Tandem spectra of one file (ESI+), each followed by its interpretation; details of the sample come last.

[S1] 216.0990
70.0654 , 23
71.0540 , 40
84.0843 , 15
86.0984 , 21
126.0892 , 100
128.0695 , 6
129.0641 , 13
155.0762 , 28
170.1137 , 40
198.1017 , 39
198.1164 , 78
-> Best ion formula, uncertain: C11H15NNaO2+. Another ion of the same compound would help confirm this. tR 2398 s.

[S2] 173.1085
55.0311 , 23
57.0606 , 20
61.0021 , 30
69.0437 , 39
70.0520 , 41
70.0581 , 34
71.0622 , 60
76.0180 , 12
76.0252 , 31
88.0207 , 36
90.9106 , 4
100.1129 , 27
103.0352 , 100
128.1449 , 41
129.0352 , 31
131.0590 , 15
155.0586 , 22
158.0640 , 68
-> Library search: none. No confident formula. Fragments with one fitting formula: 69.0437 C3H5N2+. tR 2393 s.

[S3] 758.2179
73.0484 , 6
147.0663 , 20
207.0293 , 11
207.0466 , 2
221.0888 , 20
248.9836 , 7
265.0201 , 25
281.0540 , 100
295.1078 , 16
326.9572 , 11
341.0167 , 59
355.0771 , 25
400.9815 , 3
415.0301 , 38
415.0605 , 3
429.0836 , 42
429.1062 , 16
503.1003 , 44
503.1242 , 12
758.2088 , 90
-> Reads as siloxane background ion. tR 2398 s.

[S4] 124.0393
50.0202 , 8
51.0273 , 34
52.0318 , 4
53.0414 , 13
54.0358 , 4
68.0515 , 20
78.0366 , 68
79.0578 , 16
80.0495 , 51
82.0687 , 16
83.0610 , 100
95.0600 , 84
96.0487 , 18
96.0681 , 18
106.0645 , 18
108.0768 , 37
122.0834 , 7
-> Ion C6H6NO2+, likely [M+H]+ of C6H5NO2; structure open. tR 2392 s.

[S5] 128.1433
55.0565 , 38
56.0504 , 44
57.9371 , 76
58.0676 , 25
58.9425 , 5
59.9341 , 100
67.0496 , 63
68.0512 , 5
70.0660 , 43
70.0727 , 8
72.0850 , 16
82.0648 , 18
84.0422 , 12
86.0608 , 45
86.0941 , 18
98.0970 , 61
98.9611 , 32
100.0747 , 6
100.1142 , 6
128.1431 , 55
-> Ion C8H18N+, likely [M+H]+ of C8H17N; structure open. Much of the strong signal is not assigned to this ion. tR 2401 s.

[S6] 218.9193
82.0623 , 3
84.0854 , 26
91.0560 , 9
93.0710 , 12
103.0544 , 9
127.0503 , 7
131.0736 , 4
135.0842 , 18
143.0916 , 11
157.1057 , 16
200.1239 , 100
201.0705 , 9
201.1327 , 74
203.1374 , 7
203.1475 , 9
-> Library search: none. No confident formula. tR 2385 s.

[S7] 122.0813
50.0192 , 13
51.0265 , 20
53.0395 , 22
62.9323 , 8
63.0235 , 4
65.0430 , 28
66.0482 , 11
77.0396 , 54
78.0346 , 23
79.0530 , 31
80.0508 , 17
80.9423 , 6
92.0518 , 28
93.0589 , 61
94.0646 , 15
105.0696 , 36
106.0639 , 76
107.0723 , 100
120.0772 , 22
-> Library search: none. No confident formula. tR 2399 s.

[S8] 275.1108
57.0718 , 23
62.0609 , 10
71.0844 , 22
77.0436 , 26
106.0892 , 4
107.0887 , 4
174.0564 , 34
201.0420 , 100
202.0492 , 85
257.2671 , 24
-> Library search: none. No confident formula. Fragments with one fitting formula: 71.0844 C5H11+, 62.0609 C2H8NO+. tR 2382 s.

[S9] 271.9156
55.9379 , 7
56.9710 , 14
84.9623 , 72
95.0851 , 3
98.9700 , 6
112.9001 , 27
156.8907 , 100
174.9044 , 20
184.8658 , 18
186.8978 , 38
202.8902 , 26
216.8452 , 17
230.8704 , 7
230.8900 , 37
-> Reads as inorganic or metal-containing ion. tR 2410 s.

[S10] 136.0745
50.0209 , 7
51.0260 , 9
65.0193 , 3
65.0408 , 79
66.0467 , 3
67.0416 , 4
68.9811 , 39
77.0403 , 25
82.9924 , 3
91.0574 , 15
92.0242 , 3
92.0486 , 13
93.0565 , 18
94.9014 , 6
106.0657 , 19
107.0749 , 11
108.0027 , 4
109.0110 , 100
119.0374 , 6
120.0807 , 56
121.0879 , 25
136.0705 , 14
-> Best ion formula, uncertain: C8H10NO+. The call may need more than this one scan. tR 2380 s.

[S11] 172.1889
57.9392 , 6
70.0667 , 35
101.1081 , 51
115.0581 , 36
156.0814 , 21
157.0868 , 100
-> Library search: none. No confident formula. tR 2389 s.

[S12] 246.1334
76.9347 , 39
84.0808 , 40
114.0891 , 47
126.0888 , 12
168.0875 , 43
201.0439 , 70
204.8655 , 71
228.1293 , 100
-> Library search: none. No confident formula. Precursor loses C6H6 to 168.0875, C6H10O5 to 84.0808. Fragments with one fitting formula: 84.0808 C5H10N+. Commonly read as 84.0808 (lysine or pipecolate immonium), though other structures fit. tR 2402 s.

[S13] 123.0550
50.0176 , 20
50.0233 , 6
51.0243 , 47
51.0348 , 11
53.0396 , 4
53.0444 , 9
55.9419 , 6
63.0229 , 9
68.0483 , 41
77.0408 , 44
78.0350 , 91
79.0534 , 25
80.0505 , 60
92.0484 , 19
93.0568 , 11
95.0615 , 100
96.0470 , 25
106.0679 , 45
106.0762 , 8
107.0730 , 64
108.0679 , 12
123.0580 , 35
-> Ion C6H7N2O+, likely [M+H]+ of C6H6N2O; structure open. tR 2401 s.

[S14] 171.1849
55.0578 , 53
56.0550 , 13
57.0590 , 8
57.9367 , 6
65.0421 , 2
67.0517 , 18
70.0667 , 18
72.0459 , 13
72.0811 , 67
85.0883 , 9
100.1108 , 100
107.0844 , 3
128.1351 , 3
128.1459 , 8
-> Composition C10H23N2+; not identified further. This scan alone may not settle the call. tR 2385 s.

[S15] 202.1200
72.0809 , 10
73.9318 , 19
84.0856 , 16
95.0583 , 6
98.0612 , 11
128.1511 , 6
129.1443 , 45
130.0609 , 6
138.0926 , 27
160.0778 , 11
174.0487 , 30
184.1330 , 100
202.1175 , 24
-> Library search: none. No confident formula. Fragments with one fitting formula: 138.0926 C8H12NO+, 98.0612 C5H8NO+, 72.0809 C4H10N+. tR 2385 s.

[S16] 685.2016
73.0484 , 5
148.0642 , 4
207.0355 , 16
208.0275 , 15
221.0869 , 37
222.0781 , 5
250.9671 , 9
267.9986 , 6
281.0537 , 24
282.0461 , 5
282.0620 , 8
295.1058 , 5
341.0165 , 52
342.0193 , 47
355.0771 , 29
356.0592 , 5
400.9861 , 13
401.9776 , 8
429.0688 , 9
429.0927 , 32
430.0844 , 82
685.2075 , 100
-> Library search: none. Candidate ion formulas, none certain: C24H37N4O19+ (score 0.15, explains 97%). tR 2397 s.

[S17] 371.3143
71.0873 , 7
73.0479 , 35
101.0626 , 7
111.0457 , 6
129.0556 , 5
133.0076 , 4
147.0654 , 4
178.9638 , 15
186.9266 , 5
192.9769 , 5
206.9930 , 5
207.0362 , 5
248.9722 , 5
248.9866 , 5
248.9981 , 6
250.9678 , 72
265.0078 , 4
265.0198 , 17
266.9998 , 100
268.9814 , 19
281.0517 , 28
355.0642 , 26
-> Reads as siloxane background ion. tR 2403 s.

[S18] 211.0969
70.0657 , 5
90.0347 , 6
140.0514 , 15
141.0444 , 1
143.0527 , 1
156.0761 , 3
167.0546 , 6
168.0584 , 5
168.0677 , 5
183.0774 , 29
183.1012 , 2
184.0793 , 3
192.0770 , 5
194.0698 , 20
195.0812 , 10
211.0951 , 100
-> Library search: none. No confident formula. Fragments with one fitting formula: 141.0444 C9H5N2+, 90.0347 C6H4N+, 70.0657 C4H8N+. Commonly read as 70.0657 (proline immonium), though other structures fit. tR 2387 s.

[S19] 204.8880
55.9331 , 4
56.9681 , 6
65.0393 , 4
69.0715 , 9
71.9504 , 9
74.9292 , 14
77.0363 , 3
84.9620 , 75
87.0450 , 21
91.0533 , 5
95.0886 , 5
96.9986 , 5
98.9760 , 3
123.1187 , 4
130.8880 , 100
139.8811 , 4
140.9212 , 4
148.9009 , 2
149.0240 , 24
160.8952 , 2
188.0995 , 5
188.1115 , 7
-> Reads as inorganic or metal-containing ion. tR 2408 s.

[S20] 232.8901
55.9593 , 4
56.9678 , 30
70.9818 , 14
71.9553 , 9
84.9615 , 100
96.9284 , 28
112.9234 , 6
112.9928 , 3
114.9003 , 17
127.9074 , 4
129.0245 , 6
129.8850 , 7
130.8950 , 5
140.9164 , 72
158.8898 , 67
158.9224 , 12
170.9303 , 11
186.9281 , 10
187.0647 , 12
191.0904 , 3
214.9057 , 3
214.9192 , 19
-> Reads as inorganic or metal-containing ion. tR 2405 s.

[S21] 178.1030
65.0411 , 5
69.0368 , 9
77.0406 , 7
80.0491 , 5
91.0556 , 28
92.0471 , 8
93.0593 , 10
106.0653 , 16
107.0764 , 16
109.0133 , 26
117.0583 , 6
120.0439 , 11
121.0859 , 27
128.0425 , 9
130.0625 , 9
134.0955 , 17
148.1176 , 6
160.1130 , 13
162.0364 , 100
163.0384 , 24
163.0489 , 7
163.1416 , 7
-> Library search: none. No confident formula. tR 2381 s.

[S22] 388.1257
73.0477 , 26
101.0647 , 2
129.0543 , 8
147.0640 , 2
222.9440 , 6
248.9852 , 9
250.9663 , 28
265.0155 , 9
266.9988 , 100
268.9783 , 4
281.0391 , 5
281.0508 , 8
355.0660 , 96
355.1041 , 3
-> Reads as siloxane background ion. tR 2397 s.

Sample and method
Source given for the study: vinegar
Acquired on: Agilent 5977B,  TripleTOF5600
This injection: material: commercial vinegar
Title: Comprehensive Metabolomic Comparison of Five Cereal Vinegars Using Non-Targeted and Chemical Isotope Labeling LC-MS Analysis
